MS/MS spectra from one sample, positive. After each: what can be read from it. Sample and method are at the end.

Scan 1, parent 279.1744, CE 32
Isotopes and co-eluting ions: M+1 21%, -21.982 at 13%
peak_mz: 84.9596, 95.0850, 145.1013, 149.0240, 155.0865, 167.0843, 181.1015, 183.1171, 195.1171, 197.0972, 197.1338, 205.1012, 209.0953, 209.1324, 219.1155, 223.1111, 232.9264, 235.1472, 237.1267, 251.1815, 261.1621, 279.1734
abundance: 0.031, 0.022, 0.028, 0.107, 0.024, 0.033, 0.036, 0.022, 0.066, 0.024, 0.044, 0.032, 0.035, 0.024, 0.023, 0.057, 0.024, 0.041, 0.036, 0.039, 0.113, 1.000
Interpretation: The ion is C20H23O+. This ion alone may not settle the call. Retention 701 s.

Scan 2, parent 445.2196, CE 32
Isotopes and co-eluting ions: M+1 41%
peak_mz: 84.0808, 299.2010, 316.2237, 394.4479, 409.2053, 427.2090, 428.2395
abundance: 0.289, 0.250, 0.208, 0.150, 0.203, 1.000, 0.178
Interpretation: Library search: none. No formula scored well. Precursor loses H2O to 427.2090. Fragments with one fitting formula: 84.0808 C5H10N+. Retention 701 s.

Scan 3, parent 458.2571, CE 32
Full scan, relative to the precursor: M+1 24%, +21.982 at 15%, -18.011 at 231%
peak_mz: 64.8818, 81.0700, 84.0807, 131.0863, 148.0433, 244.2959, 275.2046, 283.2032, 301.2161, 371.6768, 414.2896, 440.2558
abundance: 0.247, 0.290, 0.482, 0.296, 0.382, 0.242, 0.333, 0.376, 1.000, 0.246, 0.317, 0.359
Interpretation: Ion C23H40NO6S+, likely [M+H]+ of C23H39NO6S; structure open. A better scan would help confirm this. Retention 701 s.
Peaks:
301.2161: C20H29O2+ (C3H11NO4S lost)
275.2046: C15H31O2S+ (C8H9NO4 lost)
148.0433: C5H10NO2S+
131.0863: C10H11+
84.0807: C5H10N+
81.0700: C6H9+

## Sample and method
Sample origin: Homo sapiens
Acquired on: Thermo Q Exactive HF-X Orbitrap
Preparation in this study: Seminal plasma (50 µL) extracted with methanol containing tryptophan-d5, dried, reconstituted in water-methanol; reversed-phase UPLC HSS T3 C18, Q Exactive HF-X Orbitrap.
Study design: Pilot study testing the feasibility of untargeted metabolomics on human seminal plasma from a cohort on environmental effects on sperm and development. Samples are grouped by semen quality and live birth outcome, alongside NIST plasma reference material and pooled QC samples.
Clinical group: normal semen quality
Birth outcome: Live birth
Material: seminal plasma
Sample metadata: seminal quality: NSQ
Data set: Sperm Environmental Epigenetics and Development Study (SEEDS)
